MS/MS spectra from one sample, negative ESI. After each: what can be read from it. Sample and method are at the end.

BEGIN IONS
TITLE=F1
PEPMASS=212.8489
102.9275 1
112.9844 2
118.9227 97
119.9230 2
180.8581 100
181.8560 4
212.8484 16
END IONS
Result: Reads as inorganic or metal-containing ion. Estimated probability 0.80. The spectrum may be mixed. Observed at 32.7 min. Energy setting: 21.5.

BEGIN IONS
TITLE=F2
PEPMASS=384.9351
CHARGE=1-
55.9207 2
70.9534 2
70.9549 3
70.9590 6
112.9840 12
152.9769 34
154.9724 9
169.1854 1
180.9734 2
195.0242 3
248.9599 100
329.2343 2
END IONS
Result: Reads as inorganic or metal-containing ion. Estimated probability 0.80. Observed at 32.7 min. Energy setting: 21.5.

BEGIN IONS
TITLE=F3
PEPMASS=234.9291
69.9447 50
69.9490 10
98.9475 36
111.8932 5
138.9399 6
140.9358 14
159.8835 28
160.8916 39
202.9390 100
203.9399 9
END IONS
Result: Reads as inorganic or metal-containing ion. Estimated probability 0.80. Observed at 32.8 min. Energy setting: 21.5.

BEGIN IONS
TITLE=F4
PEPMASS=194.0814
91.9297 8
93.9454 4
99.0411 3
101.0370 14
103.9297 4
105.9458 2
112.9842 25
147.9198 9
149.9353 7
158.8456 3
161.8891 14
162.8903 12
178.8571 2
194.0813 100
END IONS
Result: Reads as inorganic or metal-containing ion. A better scan would help confirm this. Estimated probability 0.78. The spectrum may be mixed. Observed at 32.7 min. Energy setting: 21.5.

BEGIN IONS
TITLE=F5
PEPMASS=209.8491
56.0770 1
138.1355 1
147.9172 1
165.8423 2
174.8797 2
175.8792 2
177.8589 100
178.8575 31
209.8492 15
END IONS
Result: Reads as inorganic or metal-containing ion. Estimated probability 0.80. Observed at 32.7 min. Energy setting: 21.5.

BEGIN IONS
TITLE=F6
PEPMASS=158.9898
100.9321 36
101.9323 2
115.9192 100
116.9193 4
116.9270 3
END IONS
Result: Reads as inorganic or metal-containing ion. Estimated probability 0.80. The spectrum may be mixed. Observed at 32.7 min. Energy setting: 21.5.

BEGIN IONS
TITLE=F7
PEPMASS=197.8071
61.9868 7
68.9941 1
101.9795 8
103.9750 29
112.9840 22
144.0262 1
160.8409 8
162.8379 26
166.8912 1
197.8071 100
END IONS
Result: Reads as inorganic or metal-containing ion. Estimated probability 0.80. Observed at 32.7 min. Energy setting: 21.5.

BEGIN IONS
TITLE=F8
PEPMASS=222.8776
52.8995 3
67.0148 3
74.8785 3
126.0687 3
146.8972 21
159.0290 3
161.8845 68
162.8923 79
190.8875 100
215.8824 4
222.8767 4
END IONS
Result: Reads as inorganic or metal-containing ion. Estimated probability 0.80. Observed at 32.7 min. Energy setting: 21.5.

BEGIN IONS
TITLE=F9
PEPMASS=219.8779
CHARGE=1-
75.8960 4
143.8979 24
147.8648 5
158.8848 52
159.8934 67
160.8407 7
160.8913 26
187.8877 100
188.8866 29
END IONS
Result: Reads as inorganic or metal-containing ion. Estimated probability 0.80. Observed at 32.7 min. Energy setting: 21.5.

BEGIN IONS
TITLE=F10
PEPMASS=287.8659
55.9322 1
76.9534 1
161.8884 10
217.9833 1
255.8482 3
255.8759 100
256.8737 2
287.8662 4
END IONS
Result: Reads as inorganic or metal-containing ion. A better scan would help confirm this. Estimated probability 0.78. Observed at 32.7 min. Energy setting: 21.5.

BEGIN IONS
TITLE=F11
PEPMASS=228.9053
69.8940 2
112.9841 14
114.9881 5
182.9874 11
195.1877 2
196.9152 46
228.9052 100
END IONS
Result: Reads as inorganic or metal-containing ion. Estimated probability 0.80. Observed at 32.7 min. Energy setting: 21.5.

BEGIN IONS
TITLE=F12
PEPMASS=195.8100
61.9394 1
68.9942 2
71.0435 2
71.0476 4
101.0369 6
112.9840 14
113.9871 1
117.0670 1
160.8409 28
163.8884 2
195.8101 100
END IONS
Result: Reads as inorganic or metal-containing ion. Estimated probability 0.80. Observed at 32.7 min. Energy setting: 21.5.

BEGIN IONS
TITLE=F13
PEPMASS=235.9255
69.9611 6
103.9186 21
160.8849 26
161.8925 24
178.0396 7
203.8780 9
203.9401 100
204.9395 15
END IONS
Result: Reads as inorganic or metal-containing ion. Estimated probability 0.80. Observed at 32.7 min. Energy setting: 21.5.

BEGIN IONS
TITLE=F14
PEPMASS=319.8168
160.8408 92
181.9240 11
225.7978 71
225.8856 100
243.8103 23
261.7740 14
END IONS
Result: Reads as inorganic or metal-containing ion. Estimated probability 0.80. Observed at 32.7 min. Energy setting: 21.5.

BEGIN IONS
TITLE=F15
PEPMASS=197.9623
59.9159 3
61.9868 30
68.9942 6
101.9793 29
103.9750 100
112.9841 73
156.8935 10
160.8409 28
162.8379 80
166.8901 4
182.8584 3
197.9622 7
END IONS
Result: Reads as inorganic or metal-containing ion. Estimated probability 0.80. The spectrum may be mixed. Observed at 32.7 min. Energy setting: 21.5.

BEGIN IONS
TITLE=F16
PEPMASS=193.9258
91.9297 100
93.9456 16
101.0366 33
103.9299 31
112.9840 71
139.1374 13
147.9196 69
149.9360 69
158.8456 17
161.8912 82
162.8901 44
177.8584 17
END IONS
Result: Reads as inorganic or metal-containing ion. Estimated probability 0.80. The spectrum may be mixed. Observed at 32.6 min. Energy setting: 21.5.

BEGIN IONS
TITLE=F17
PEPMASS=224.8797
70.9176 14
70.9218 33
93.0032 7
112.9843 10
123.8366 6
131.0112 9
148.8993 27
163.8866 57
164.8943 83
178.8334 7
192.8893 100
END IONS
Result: Reads as inorganic or metal-containing ion. Estimated probability 0.80. Observed at 32.8 min. Energy setting: 21.5.

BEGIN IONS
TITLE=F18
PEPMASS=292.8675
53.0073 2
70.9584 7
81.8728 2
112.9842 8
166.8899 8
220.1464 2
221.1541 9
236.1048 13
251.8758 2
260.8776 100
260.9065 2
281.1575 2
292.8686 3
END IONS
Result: Reads as inorganic or metal-containing ion. Estimated probability 0.80. Observed at 32.7 min. Energy setting: 21.5.

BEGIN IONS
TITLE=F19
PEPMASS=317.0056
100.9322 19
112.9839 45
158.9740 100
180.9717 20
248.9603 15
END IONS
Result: Reads as inorganic or metal-containing ion. Estimated probability 0.80. Observed at 32.8 min. Energy setting: 21.5.

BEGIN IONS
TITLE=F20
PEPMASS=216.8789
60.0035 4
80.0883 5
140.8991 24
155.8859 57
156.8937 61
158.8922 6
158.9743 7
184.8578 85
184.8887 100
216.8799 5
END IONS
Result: Reads as inorganic or metal-containing ion. Estimated probability 0.80. Observed at 32.7 min. Energy setting: 21.5.

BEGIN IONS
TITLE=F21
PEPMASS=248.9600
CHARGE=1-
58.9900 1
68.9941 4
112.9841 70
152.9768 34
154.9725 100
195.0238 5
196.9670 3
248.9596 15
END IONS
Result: Reads as inorganic or metal-containing ion. Estimated probability 0.80. Observed at 32.7 min. Energy setting: 21.5.

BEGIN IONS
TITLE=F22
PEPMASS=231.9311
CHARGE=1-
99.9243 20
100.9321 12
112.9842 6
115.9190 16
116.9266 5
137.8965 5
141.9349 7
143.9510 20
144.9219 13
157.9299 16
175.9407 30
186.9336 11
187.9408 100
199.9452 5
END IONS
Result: Reads as inorganic or metal-containing ion. Estimated probability 0.80. Observed at 32.8 min. Energy setting: 21.5.

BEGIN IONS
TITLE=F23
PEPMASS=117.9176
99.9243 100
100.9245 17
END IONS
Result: Reads as inorganic or metal-containing ion. A better scan would help confirm this. Estimated probability 0.78. The spectrum may be mixed. Observed at 32.7 min. Energy setting: 21.5.

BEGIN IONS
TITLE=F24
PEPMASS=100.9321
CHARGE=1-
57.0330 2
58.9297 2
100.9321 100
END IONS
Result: Reads as inorganic or metal-containing ion. A better scan would help confirm this. Estimated probability 0.78. Observed at 32.7 min. Energy setting: 21.5.

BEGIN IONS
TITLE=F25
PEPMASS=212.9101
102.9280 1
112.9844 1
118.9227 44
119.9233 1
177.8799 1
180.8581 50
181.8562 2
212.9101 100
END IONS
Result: Reads as inorganic or metal-containing ion. Estimated probability 0.80. Observed at 32.7 min. Energy setting: 21.5.

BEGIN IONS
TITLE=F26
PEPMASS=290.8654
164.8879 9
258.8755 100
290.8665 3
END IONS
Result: Reads as inorganic or metal-containing ion. A better scan would help confirm this. Estimated probability 0.78. Observed at 32.7 min. Energy setting: 21.5.

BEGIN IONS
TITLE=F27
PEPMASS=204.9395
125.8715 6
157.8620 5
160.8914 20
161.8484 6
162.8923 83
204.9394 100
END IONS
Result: Reads as inorganic or metal-containing ion. Estimated probability 0.80. Observed at 32.6 min. Energy setting: 21.5.

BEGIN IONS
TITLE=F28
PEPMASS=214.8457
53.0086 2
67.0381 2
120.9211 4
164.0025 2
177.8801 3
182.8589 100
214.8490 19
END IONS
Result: Reads as inorganic or metal-containing ion. A better scan would help confirm this. Estimated probability 0.78. The spectrum may be mixed. Observed at 32.7 min. Energy setting: 21.5.

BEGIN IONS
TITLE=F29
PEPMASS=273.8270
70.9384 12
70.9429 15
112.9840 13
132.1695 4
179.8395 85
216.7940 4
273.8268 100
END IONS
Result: Reads as inorganic or metal-containing ion. Estimated probability 0.80. Observed at 32.8 min. Energy setting: 21.5.

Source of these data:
Organism: Solanum lycopersicum
Acquired on: Thermo Q Exactive Plus Orbitrap
Study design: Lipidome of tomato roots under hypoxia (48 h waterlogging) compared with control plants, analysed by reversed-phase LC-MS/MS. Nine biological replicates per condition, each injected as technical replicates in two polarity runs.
Material: roots
Strain: Moneymaker
Extract: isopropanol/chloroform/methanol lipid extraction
Method: C30 reversed phase, negative mode
Treatment: hypoxia (48 h waterlogging)
Data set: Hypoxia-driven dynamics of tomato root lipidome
